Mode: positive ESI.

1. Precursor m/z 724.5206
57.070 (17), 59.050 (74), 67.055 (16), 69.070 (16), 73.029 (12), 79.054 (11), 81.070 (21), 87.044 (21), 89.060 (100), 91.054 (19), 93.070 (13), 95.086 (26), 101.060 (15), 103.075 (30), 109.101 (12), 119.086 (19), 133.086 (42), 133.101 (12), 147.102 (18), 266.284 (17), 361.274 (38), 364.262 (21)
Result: Formula candidates: C37H74NO12+, score 0.64. If C37H74NO12+: fragments: 361.274 C23H37O3+, 266.284 C18H36N+, 147.102 C7H15O3+, 133.101 C10H13+, 133.086 C6H13O3+, 119.086 C9H11+, 109.101 C8H13+, 103.075 C5H11O2+, 101.060 C5H9O2+, 95.086 C7H11+, 93.070 C7H9+, 91.054 C7H7+, 89.060 C4H9O2+, 87.044 C4H7O2+, 81.070 C6H9+, 79.054 C6H7+, 73.029 C3H5O2+, 69.070 C5H9+, 67.055 C5H7+, 59.050 C3H7O+, 57.070 C4H9+. It comes off at 433 s.

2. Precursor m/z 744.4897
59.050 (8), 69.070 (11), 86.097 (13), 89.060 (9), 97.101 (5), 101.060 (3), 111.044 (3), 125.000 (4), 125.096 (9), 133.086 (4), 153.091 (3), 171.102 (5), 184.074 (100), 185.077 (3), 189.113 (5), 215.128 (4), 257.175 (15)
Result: Fragments with one fitting formula: 171.102 C9H15O3+, 125.096 C8H13O+, 89.060 C4H9O2+, 86.097 C5H12N+, 69.070 C5H9+, 59.050 C3H7O+. It comes off at 426 s.

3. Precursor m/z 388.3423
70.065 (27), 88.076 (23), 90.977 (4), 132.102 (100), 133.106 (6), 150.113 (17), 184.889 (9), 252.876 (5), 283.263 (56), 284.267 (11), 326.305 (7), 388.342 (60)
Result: Tentatively 2-[bis(2-hydroxyethyl)amino]ethyl hexadecanoate, CCCCCCCCCCCCCCCC(=O)OCCN(CCO)CCO or a related isomer (C22H45NO4, [M+H]+). Likely class: Fatty Acyls. Confidence 0.68. It comes off at 330 s.
Assigned peaks: 70.065 C4H8N+; 88.076 C4H10NO+; 132.102 C6H14NO2+; 150.113 C6H16NO3+; 283.263 C18H35O2+ loss of C4H11NO2; 326.305 C20H40NO2+ loss of C2H6O2; 388.342 C22H46NO4+ precursor
Possible structures for C22H45NO4 [M+H]+ (probability): 2-[bis(2-hydroxyethyl)amino]ethyl hexadecanoate, CCCCCCCCCCCCCCCC(=O)OCCN(CCO)CCO 0.68; something else 0.32

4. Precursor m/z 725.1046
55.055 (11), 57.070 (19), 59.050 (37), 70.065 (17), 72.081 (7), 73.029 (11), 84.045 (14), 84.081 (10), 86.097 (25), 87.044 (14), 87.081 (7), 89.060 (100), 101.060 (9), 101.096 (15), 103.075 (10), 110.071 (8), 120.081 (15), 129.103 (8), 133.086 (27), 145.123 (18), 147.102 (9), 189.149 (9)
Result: Fragments with one fitting formula: 147.102 C7H15O3+, 145.123 C8H17O2+, 133.086 C6H13O3+, 129.103 C6H13N2O+, 120.081 C8H10N+, 110.071 C5H8N3+, 103.075 C5H11O2+, 101.096 C6H13O+, 101.060 C5H9O2+, 89.060 C4H9O2+, 87.081 C5H11O+, 87.044 C4H7O2+, 86.097 C5H12N+, 84.081 C5H10N+, 84.045 C4H6NO+, 73.029 C3H5O2+, 72.081 C4H10N+, 70.065 C4H8N+, 59.050 C3H7O+, 57.070 C4H9+, 55.055 C4H7+. Possible markers: 133.086 (polyethylene glycol unit), 89.060 (polyethylene glycol unit), 86.097 (leucine or isoleucine immonium). It comes off at 315 s.

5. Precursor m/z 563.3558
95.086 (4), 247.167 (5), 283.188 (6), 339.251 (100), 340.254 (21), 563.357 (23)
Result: C30H52NaO8+; most likely C30H52O8 as [M+Na]+. No structure assigned. This ion alone may not settle the call. Confidence 0.88. It comes off at 421 s.
Assigned peaks: 95.086 C7H11+; 247.167 C14H24NaO2+; 283.188 C14H28NaO4+; 339.251 C18H36NaO4+; 563.357 C30H52NaO8+ precursor

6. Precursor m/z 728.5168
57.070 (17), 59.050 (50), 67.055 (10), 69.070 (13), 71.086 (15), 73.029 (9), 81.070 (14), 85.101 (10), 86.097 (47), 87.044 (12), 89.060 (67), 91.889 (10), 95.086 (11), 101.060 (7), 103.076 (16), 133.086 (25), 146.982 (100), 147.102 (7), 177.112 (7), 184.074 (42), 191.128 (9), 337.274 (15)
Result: Fragments with one fitting formula: 147.102 C7H15O3+, 133.086 C6H13O3+, 103.076 C5H11O2+, 101.060 C5H9O2+, 95.086 C7H11+, 89.060 C4H9O2+, 87.044 C4H7O2+, 86.097 C5H12N+, 85.101 C6H13+, 81.070 C6H9+, 73.029 C3H5O2+, 71.086 C5H11+, 69.070 C5H9+, 67.055 C5H7+, 59.050 C3H7O+, 57.070 C4H9+. Possible markers: 133.086 (polyethylene glycol unit), 89.060 (polyethylene glycol unit). It comes off at 436 s.

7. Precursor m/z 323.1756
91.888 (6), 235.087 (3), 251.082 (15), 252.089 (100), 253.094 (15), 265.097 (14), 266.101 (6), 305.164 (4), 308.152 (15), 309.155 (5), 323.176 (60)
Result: Tentatively 1-(methylamino)-4-(pentylamino)anthracene-9,10-dione, CCCCCNc1ccc(NC)c2c1C(=O)c1ccccc1C2=O or a related isomer (C20H22N2O2, [M+H]+). Likely class: Anthracenes. Confidence 0.52. It comes off at 379 s.
Assigned peaks: 251.082 C15H11N2O2+ loss of C5H12; 252.089 C15H12N2O2+•; 265.097 C16H13N2O2+ loss of C4H10; 308.152 C19H20N2O2+•; 323.176 C20H23N2O2+ precursor
Possible structures for C20H22N2O2 [M+H]+ (probability): 1-(methylamino)-4-(pentylamino)anthracene-9,10-dione, CCCCCNc1ccc(NC)c2c1C(=O)c1ccccc1C2=O 0.13; something else 0.87

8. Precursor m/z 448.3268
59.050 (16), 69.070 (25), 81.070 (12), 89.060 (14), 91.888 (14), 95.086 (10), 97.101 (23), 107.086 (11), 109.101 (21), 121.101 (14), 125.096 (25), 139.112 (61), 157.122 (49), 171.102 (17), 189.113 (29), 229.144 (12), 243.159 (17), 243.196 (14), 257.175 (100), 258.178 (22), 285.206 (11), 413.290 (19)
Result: Ion formula probably C23H46NO7+. Confidence 0.62. It comes off at 312 s.
Assigned peaks: 59.050 C3H7O+; 69.070 C5H9+; 81.070 C6H9+; 89.060 C4H9O2+; 95.086 C7H11+; 97.101 C7H13+; 107.086 C8H11+; 109.101 C8H13+; 121.101 C9H13+; 125.096 C8H13O+; 139.112 C9H15O+; 157.122 C9H17O2+; 171.102 C9H15O3+; 189.113 C9H17O4+; 229.144 C12H21O4+; 243.159 C13H23O4+; 243.196 C14H27O3+; 257.175 C14H25O4+ loss of C9H21NO3; 285.206 C16H29O4+ loss of C7H17NO3; 413.290 C23H41O6+ loss of H2O + NH3

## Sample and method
Sample origin: Homo sapiens
Instrument: Q Exactive
Study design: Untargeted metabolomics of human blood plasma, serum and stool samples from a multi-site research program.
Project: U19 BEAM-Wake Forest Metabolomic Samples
